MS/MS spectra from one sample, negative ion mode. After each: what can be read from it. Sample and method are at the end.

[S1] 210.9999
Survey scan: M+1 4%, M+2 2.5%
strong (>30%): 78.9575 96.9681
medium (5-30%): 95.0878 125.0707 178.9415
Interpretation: Reads as inorganic or metal-containing ion. RT = 457 s CE 35.

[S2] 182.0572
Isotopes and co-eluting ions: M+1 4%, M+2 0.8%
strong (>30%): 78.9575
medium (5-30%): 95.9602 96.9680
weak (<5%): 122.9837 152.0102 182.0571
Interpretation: Reads as inorganic or metal-containing ion. RT = 453 s CE 35.

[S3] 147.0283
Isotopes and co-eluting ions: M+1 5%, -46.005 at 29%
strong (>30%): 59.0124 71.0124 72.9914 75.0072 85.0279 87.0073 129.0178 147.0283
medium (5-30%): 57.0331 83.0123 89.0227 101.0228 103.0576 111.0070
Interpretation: Mass differences fit H2O to 129.0178, 2 H2O to 111.0070, CH2O2 to 101.0228, C2H4O2 to 87.0073. RT = 457 s CE 35.

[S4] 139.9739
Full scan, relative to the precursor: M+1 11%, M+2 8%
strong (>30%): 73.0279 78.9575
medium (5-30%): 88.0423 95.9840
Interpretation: Reads as inorganic or metal-containing ion. RT = 460 s CE 35.

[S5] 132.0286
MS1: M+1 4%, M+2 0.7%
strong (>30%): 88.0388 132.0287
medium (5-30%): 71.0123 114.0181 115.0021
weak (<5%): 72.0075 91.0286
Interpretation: Mass differences fit NH3 to 115.0021, CO2 to 88.0388. RT = 463 s CE 35.

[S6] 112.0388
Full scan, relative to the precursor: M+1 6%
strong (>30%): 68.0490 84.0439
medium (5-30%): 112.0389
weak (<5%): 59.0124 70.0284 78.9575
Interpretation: Mass differences fit CO to 84.0439, CO2 to 68.0490. RT = 454 s CE 35.

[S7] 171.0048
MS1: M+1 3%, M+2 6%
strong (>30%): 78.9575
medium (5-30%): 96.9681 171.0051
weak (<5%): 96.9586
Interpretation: [M-H]- of C3H9O6P; best candidate, uncertain: Glycerol 3-phosphate, O=P(O)(O)OCC(O)CO. Much of the strong signal is not assigned to this ion. RT = 463 s CE 35.

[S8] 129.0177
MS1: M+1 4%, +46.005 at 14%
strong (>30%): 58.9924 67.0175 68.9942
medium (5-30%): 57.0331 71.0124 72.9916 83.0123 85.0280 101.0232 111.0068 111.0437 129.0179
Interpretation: Mass differences fit CO2 to 85.0280, CH2O2 to 83.0123. RT = 457 s CE 35.

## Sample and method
Organism: Mus musculus
MS platform: Thermo Q Exactive Orbitrap
Preparation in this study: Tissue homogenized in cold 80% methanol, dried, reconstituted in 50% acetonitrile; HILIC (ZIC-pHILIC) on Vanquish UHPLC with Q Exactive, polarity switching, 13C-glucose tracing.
Material: placenta
Method: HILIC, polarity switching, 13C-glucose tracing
Genotype: Akita (diabetic dam)
This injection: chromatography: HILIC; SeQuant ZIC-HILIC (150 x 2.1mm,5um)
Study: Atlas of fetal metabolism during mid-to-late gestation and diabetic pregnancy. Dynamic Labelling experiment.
